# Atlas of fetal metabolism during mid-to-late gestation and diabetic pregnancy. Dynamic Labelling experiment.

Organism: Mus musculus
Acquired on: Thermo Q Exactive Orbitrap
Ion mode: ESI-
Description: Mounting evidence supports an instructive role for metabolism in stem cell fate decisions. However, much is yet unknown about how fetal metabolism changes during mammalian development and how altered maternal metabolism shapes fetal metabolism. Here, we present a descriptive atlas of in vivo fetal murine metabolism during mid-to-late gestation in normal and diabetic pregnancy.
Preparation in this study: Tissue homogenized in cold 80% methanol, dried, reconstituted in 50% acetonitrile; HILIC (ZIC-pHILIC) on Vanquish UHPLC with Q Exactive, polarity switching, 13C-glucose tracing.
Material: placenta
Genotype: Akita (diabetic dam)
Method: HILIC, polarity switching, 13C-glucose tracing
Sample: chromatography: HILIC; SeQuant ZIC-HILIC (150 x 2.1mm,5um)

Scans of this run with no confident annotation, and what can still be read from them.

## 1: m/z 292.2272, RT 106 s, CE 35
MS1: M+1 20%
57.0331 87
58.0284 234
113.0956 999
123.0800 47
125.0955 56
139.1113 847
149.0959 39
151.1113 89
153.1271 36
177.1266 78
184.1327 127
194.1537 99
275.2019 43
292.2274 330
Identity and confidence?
The ion is C18H30NO2-. Some main peaks are unassigned, so the spectrum may be mixed.

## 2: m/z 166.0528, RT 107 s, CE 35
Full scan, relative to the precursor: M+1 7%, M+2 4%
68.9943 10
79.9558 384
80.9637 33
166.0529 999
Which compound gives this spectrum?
Reads as inorganic or metal-containing ion. A better scan would help confirm this.

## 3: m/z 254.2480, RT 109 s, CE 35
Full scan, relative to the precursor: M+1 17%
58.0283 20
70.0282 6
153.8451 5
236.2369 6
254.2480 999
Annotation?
The ion is C16H32NO-.

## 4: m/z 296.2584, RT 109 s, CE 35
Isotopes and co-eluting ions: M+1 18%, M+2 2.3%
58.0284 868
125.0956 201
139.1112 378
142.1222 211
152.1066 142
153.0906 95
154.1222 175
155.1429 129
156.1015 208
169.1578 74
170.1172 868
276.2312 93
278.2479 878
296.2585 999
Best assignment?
A weak lead: FA 18:1;O amide, C18H35NO2, [M-H]-.

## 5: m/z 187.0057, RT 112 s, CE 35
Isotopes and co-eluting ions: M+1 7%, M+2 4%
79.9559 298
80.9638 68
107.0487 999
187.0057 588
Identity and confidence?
Tentative composition C7H7O4S-. The call may need more than this one scan.

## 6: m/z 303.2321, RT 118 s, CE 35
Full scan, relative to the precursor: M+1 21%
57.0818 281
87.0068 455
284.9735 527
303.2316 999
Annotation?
Tentative composition C20H31O2-. Some main peaks are unassigned, so the spectrum may be mixed.

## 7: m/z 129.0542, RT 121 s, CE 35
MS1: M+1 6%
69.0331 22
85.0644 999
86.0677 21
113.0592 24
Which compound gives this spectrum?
The ion is C6H9O3-.

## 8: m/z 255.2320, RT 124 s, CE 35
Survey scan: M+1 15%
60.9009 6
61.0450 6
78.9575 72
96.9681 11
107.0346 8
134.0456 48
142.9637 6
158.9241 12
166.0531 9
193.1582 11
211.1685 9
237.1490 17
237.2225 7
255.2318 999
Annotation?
C16H31O2-; most likely C16H32O2 as [M-H]-. No structure assigned.

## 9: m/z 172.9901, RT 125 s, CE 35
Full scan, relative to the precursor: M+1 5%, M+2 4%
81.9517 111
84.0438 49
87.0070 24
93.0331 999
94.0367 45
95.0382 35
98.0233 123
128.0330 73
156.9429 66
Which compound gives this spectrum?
The ion is C6H5O4S-. A better scan would help confirm this. Some main peaks are unassigned, so the spectrum may be mixed.

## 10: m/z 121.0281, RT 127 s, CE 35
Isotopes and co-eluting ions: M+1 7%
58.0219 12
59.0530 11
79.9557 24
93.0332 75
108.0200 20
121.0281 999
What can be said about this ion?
Neutral losses: CO to 93.0332. By mass alone: 108.0200 C4H2N3O-. No formula scored well. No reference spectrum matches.

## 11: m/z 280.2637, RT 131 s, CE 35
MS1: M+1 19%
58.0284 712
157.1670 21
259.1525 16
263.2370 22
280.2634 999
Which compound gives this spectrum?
The ion is C18H34NO-.

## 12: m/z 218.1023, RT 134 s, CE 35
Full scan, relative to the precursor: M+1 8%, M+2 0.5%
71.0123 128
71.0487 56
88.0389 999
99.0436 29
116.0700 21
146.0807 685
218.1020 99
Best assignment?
Best structure, with high confidence: pantothenic acid, CC(C)(CO)C(O)C(=O)NCCC(=O)O (C9H17NO5, [M-H]-).

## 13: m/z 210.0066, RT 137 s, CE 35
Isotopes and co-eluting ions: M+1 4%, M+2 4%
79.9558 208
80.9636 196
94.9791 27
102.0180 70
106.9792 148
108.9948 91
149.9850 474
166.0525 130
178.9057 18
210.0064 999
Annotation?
Tentative composition C5H8NO6S-. The call may need more than this one scan. Some main peaks are unassigned, so the spectrum may be mixed.

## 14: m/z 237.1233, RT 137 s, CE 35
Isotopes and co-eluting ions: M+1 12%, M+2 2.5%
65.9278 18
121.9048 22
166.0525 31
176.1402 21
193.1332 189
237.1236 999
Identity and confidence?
Tentative composition C12H17N2O3-. A better scan would help confirm this.

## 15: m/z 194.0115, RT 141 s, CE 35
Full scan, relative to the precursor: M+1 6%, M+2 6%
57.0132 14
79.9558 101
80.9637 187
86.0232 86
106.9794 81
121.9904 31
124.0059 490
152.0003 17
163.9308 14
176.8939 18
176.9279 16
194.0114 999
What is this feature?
C5H8NO5S-; most likely C5H9NO5S as [M-H]-. No structure assigned.

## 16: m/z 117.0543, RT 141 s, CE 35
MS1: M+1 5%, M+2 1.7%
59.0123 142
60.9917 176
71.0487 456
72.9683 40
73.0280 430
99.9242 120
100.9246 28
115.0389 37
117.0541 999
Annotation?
Neutral losses: CH2O2 to 71.0487, C4H8 to 60.9917. No formula scored well. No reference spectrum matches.

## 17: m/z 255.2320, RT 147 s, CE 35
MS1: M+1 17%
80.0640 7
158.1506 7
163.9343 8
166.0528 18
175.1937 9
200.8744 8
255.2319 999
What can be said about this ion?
Tentative composition C16H31O2-.

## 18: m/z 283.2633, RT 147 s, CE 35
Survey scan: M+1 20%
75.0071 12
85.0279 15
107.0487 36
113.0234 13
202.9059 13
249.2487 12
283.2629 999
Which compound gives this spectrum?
C18H35O2-; most likely C18H36O2 as [M-H]-. No structure assigned.

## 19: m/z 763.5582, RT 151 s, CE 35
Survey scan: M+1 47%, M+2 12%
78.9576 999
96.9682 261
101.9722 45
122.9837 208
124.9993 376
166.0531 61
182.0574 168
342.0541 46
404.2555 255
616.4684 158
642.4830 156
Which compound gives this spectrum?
Tentative composition C40H80N2O9P-.

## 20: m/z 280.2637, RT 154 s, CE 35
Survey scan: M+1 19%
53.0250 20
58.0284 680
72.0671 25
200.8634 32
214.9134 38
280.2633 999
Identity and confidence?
Tentative composition C18H34NO-.

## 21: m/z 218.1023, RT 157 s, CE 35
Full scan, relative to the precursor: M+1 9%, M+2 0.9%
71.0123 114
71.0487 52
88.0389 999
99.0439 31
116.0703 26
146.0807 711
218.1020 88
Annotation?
Best structure, with high confidence: pantothenic acid, CC(C)(CO)C(O)C(=O)NCCC(=O)O (C9H17NO5, [M-H]-).

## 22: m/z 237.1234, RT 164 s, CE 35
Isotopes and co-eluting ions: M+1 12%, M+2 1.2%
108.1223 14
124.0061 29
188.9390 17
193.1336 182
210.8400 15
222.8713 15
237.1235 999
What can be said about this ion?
Neutral losses: CO2 to 193.1336. Candidate ion formulas, none certain: C12H17N2O3-, score 0.33. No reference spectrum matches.

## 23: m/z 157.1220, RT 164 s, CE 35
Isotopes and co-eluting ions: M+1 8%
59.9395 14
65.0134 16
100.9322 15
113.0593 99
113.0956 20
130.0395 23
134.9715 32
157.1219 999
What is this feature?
Tentative composition C9H17O2-. A better scan would help confirm this.

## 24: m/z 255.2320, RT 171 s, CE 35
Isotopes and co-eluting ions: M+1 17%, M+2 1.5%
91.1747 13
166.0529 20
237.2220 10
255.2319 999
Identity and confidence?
The ion is C16H31O2-. A better scan would help confirm this.

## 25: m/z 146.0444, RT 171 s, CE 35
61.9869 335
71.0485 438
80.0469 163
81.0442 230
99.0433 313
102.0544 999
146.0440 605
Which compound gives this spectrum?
The ion is C5H8NO4-. A better scan would help confirm this. The spectrum may be mixed.

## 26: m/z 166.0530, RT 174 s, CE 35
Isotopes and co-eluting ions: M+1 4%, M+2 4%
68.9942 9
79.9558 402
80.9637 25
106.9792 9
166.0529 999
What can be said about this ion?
The ion is C5H12NO3S-. A better scan would help confirm this.

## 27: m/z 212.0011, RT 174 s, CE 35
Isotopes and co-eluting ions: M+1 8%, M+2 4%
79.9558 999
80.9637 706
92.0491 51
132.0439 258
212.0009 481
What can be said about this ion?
The ion is C8H6NO4S-. A better scan would help confirm this. Some main peaks are unassigned, so the spectrum may be mixed.

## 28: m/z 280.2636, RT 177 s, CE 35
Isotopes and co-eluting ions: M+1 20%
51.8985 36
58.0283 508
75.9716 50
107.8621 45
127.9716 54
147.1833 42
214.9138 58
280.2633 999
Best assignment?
Tentative composition C18H34NO-.

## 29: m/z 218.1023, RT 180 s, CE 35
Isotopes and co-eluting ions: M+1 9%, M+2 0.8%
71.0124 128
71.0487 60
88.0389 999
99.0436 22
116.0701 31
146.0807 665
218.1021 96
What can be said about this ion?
Best structure, with high confidence: pantothenic acid, CC(C)(CO)C(O)C(=O)NCCC(=O)O (C9H17NO5, [M-H]-).
